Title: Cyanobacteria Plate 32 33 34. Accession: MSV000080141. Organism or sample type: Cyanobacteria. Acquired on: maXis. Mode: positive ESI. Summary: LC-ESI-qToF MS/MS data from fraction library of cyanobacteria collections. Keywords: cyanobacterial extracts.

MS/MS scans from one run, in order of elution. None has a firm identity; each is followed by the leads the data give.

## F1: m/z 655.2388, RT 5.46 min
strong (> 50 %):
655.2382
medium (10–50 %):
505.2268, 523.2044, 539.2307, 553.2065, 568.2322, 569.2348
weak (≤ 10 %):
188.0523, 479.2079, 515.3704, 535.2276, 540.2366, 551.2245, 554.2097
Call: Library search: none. No confident formula. Precursor loses C6H8O6 to 479.2079.

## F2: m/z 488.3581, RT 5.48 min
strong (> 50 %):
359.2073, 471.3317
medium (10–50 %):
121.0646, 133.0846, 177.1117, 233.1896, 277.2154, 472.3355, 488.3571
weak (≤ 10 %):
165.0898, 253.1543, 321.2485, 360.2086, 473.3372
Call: Likely CC(C)(C)CC(C)(C)c1ccc(OCCOCCOCCOCCOCCOCCO)cc1 (C26H46O7, [M+NH4]+). Class: Benzene and substituted derivatives.
Peaks: m/z 488.3571 C26H50NO7+ (precursor); m/z 471.3317 C26H47O7+ loss of NH3; m/z 359.2073 C18H31O7+ (piece *c1ccc(OCCOCCOCCOCCOCCOCCO)cc1); m/z 233.1896 C16H25O+ (piece *CCOc1ccc(C(C)(C)CC(C)(C)C)cc1); m/z 165.0898 C10H13O2+; m/z 121.0646 C8H9O+
Chance of each structure for C26H46O7 [M+NH4]+: CC(C)(C)CC(C)(C)c1ccc(OCCOCCOCCOCCOCCOCCO)cc1, p=0.75; something else, p=0.25

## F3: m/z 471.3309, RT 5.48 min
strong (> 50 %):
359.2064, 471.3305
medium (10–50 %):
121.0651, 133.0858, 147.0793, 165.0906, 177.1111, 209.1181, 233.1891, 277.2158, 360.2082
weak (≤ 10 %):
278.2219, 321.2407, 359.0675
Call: [M+H]+ of C26H46O7; best candidate, uncertain: CC(C)(C)CC(C)(C)c1ccc(OCCOCCOCCOCCOCCOCCO)cc1. Class: Benzene and substituted derivatives.
Peaks: m/z 471.3305 C26H47O7+ (precursor); m/z 359.2064 C18H31O7+ loss of C8H16; m/z 321.2407 C20H33O3+ loss of C6H14O4; m/z 277.2158 C18H29O2+ loss of C8H18O5; m/z 233.1891 C16H25O+; m/z 209.1181 C12H17O3+; m/z 165.0906 C10H13O2+; m/z 147.0793 C10H11O+; m/z 121.0651 C8H9O+
Chance of each structure for C26H46O7 [M+H]+: CC(C)(C)CC(C)(C)c1ccc(OCCOCCOCCOCCOCCOCCO)cc1, p=0.59; something else, p=0.41

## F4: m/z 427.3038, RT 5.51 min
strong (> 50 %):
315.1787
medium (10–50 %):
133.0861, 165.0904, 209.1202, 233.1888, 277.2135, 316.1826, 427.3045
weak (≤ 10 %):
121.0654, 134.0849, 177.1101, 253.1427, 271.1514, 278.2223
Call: Ion C24H43O6+, likely [M+H]+ of C24H42O6; structure open. A better scan would help confirm this.
Peaks: m/z 427.3045 C24H43O6+ (precursor); m/z 315.1787 C16H27O6+ loss of C8H16; m/z 253.1427 C14H21O4+ loss of C10H22O2; m/z 233.1888 C16H25O+ loss of C8H18O5; m/z 165.0904 C10H13O2+; m/z 121.0654 C8H9O+
Chance of each structure for C24H42O6 [M+H]+: CC(C)(C)CC(C)(C)c1ccc(OCCOCCOCCOCCOCCO)cc1, p=0.42; CCCCCC(C)(C)c1ccc(OCCOCCOCCOCCOCCO)cc1, p=0.03; something else, p=0.55

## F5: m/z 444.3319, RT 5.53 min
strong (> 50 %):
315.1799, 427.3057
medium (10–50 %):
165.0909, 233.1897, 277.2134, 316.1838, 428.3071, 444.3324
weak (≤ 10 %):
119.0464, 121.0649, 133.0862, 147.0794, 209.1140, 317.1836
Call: Likely CC(C)(C)CC(C)(C)c1ccc(OCCOCCOCCOCCOCCO)cc1 (C24H42O6, [M+NH4]+).
Peaks: m/z 444.3324 C24H46NO6+ (precursor); m/z 427.3057 C24H43O6+ loss of NH3; m/z 315.1799 C16H27O6+ (piece *c1ccc(OCCOCCOCCOCCOCCO)cc1); m/z 233.1897 C16H25O+ (piece *CCOc1ccc(C(C)(C)CC(C)(C)C)cc1); m/z 165.0909 C10H13O2+; m/z 147.0794 C10H11O+; m/z 121.0649 C8H9O+
Chance of each structure for C24H42O6 [M+NH4]+: CC(C)(C)CC(C)(C)c1ccc(OCCOCCOCCOCCOCCO)cc1, p=0.74; CCCCCC(C)(C)c1ccc(OCCOCCOCCOCCOCCO)cc1, p=0.05; something else, p=0.21

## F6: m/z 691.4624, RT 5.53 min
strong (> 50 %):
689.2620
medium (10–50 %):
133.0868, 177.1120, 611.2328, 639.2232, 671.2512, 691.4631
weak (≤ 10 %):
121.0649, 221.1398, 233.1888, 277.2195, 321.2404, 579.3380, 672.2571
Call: Ion formula probably C36H67O12+.

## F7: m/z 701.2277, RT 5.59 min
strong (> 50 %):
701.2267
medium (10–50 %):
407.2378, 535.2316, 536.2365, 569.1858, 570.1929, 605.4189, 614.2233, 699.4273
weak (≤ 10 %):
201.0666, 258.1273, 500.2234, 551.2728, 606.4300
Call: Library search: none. No confident formula. Precursor loses C5H8O4 to 569.1858.

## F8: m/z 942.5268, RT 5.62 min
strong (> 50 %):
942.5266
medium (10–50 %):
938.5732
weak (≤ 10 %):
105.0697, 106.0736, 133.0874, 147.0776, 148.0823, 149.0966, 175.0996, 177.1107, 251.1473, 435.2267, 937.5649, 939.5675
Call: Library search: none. No confident formula. Low-mass fragments fit 149.0966 C10H13O+, 105.0697 C8H9+.

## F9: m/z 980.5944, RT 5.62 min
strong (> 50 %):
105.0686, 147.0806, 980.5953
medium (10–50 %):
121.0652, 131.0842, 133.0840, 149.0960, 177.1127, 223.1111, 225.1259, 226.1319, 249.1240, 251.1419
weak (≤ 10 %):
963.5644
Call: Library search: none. No confident formula. Precursor loses NH3 to 963.5644. Low-mass fragments fit 121.0652 C8H9O+.

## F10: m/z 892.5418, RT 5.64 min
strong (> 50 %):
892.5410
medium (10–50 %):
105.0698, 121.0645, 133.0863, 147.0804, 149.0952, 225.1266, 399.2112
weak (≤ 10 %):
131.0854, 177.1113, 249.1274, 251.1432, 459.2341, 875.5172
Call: Ion formula probably C48H78NO14+.
Peaks: m/z 892.5410 C48H78NO14+ (precursor); m/z 875.5172 C48H75O14+ loss of NH3; m/z 459.2341 C33H31O2+; m/z 399.2112 C31H27+; m/z 251.1432 C18H19O+; m/z 249.1274 C18H17O+; m/z 225.1266 C16H17O+; m/z 149.0952 C10H13O+; m/z 147.0804 C10H11O+; m/z 131.0854 C10H11+; m/z 121.0645 C8H9O+; m/z 105.0698 C8H9+
Chance of each structure for C48H74O14 [M+NH4]+: CC(c1ccccc1)c1ccc(OCCOCCOCCOCCOCCOCCOCCOCCOCCOCCOCCOCCOCCO)c(C(C)c2ccccc2)c1, p=0.22; something else, p=0.78

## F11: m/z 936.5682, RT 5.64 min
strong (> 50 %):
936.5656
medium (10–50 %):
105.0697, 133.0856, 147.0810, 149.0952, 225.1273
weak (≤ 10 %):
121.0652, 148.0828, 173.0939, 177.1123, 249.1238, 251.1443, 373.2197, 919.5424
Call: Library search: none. No confident formula. Precursor loses NH3 to 919.5424. Low-mass fragments fit 121.0652 C8H9O+, 105.0697 C8H9+.

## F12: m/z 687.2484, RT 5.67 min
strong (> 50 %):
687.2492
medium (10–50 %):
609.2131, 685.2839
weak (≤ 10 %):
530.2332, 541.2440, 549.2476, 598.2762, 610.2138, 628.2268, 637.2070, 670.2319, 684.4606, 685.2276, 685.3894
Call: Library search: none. No confident formula.

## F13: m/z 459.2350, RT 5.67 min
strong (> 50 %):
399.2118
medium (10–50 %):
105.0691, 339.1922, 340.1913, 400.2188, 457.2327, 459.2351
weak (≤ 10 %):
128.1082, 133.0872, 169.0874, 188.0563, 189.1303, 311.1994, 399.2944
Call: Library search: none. No confident formula. Precursor loses C2H4O2 to 399.2118. Low-mass fragments fit 105.0691 C8H9+.

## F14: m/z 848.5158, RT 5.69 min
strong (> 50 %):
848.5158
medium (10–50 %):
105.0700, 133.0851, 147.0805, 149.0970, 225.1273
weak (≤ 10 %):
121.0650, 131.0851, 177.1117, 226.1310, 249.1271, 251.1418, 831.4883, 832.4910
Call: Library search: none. No confident formula. Precursor loses NH3 to 831.4883. Low-mass fragments fit 149.0970 C10H13O+, 131.0851 C10H11+, 105.0700 C8H9+.

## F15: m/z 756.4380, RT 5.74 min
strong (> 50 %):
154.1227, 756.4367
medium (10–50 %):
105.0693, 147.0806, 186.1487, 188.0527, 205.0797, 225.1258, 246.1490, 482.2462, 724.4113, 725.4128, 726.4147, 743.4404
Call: Ion formula probably C40H62N5O7S+. A better scan would help confirm this.
Peaks: m/z 756.4367 C40H62N5O7S+ (precursor); m/z 724.4113 C39H58N5O6S+ loss of CH4O; m/z 246.1490 C15H20NO2+; m/z 205.0797 C11H13N2S+; m/z 188.0527 C11H10NS+; m/z 186.1487 C10H20NO2+; m/z 154.1227 C9H16NO+; m/z 147.0806 C10H11O+; m/z 105.0693 C8H9+

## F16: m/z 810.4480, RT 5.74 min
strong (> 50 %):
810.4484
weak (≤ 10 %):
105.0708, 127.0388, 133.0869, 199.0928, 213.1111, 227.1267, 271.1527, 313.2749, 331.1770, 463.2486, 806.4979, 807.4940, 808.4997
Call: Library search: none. No confident formula. Low-mass fragments fit 105.0708 C8H9+.

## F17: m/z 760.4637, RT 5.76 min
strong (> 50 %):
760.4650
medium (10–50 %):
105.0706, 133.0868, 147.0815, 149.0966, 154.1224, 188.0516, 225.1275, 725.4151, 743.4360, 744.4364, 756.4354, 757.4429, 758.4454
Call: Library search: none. No confident formula. Precursor loses NH3 to 743.4360. Low-mass fragments fit 149.0966 C10H13O+, 133.0868 C6H13O3+, 105.0706 C8H9+. Often a marker: 133.0868 (polyethylene glycol unit); isomers are possible.

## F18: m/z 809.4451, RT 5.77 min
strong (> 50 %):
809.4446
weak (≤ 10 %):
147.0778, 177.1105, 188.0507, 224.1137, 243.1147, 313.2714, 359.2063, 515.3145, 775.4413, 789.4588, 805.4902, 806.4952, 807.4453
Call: Ion formula probably C44H66NaO12+. This ion alone may not settle the call.

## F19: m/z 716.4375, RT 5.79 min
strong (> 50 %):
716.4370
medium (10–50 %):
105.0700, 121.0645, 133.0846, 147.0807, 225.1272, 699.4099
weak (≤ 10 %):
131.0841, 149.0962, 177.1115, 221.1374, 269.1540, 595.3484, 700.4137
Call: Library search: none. No confident formula. Precursor loses NH3 to 699.4099. Low-mass fragments fit 105.0700 C8H9+.

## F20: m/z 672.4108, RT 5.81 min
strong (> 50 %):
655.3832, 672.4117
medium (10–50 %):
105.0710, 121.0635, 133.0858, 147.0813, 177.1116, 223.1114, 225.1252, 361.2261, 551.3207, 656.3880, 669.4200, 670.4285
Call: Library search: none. No confident formula. Precursor loses NH3 to 655.3832.

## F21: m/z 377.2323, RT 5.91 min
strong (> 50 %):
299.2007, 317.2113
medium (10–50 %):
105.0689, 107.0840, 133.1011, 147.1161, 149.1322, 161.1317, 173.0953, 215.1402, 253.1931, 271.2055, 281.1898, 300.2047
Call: Ion C22H33O5+, likely [M+H]+ of C22H32O5; structure open.
Peaks: m/z 317.2113 C20H29O3+ loss of C2H4O2; m/z 299.2007 C20H27O2+ loss of C2H6O3; m/z 281.1898 C20H25O+ loss of C2H8O4; m/z 271.2055 C19H27O+ loss of C3H6O4; m/z 173.0953 C12H13O+; m/z 161.1317 C12H17+; m/z 149.1322 C11H17+; m/z 147.1161 C11H15+; m/z 133.1011 C10H13+; m/z 105.0689 C8H9+

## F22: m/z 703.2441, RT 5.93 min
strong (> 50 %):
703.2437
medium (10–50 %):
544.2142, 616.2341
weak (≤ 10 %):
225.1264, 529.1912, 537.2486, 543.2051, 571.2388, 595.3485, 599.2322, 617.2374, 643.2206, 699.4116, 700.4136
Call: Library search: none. No confident formula. Precursor loses C2H4O2 to 643.2206.

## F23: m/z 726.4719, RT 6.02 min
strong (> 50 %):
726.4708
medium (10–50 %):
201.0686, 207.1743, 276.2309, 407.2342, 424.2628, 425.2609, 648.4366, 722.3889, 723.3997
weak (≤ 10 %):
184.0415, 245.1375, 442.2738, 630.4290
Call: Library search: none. No confident formula.

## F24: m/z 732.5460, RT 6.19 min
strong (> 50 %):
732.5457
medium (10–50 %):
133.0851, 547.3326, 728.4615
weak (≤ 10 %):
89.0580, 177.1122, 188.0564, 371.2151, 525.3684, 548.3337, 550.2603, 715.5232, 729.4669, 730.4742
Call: Ion C36H78NO13+, likely [M+NH4]+ of C36H74O13; structure open. Class: Organooxygen compounds.
Peaks: m/z 732.5457 C36H78NO13+ (precursor); m/z 715.5232 C36H75O13+ loss of NH3; m/z 547.3326 C24H51O13+ loss of C12H27N; m/z 188.0564 C7H10NO5+; m/z 177.1122 C8H17O4+; m/z 133.0851 C6H13O3+
Chance of each structure for C36H74O13 [M+NH4]+: CCCCCCCCCCCCOCCOCCOCCOCCOCCOCCOCCOCCOCCOCCOCCOCCO, p=0.45; something else, p=0.55

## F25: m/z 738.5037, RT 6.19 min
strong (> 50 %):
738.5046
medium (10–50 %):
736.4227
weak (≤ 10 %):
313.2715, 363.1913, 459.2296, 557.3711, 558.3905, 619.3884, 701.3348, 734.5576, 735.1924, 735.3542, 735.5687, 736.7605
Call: Ion formula probably C41H73NO8P+. A better scan would help confirm this.

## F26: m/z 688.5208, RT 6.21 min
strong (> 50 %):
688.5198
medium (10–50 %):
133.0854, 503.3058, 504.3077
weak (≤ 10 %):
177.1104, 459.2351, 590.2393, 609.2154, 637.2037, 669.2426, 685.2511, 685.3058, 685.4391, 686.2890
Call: Ion formula probably C34H74NO12+.
Peaks: m/z 688.5198 C34H74NO12+ (precursor); m/z 503.3058 C22H47O12+ loss of C12H27N; m/z 133.0854 C6H13O3+
Chance of each structure for C34H70O12 [M+NH4]+: CCCCCCCCCCCCOCCOCCOCCOCCOCCOCCOCCOCCOCCOCCOCCO, p=0.09; CCCCCCCCCOCCOCCOCCOCCOCCOCCOCCOCCOCCOCCOCCOCCC, p=0.07; something else, p=0.84

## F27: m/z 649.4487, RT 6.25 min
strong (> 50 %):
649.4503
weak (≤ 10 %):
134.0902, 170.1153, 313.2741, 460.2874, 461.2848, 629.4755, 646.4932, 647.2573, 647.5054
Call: Ion formula probably C32H66NaO11+. This ion alone may not settle the call.

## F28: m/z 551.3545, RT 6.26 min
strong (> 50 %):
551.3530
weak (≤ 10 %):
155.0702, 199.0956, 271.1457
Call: Ion formula probably C29H52NaO8+.
Peaks: m/z 551.3530 C29H52NaO8+ (precursor); m/z 199.0956 C10H15O4+; m/z 155.0702 C8H11O3+
Chance of each structure for C29H52O8 [M+Na]+: CCCCCCCCCc1ccc(OCCOCCOCCOCCOCCOCCOCCO)cc1, p=0.26; CC(C)CCCCCCc1ccccc1OCCOCCOCCOCCOCCOCCOCCO, p=0.09; CCCCCCCCCc1ccccc1OCCOCCOCCOCCOCCOCCOCCO, p=0.06; CC(C)(C)CC(C)(C)c1ccc(OCCOCCCOCCOCCOCCOCCOCCO)cc1 (in silico), p=0.04; something else, p=0.55

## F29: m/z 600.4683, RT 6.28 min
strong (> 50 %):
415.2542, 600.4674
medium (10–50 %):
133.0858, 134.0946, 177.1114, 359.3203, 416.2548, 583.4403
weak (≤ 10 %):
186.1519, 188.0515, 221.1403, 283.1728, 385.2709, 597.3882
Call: [M+NH4]+ of C30H62O10; a weak lead is Polidocanol, CCCCCCCCCCCCOCCOCCOCCOCCOCCOCCOCCOCCOCCO or something close to it.
Peaks: m/z 600.4674 C30H66NO10+ (precursor); m/z 583.4403 C30H63O10+ loss of NH3; m/z 415.2542 C18H39O10+ loss of C12H27N; m/z 177.1114 C8H17O4+; m/z 133.0858 C6H13O3+
Chance of each structure for C30H62O10 [M+NH4]+: Polidocanol, CCCCCCCCCCCCOCCOCCOCCOCCOCCOCCOCCOCCOCCO, p=0.62; something else, p=0.38
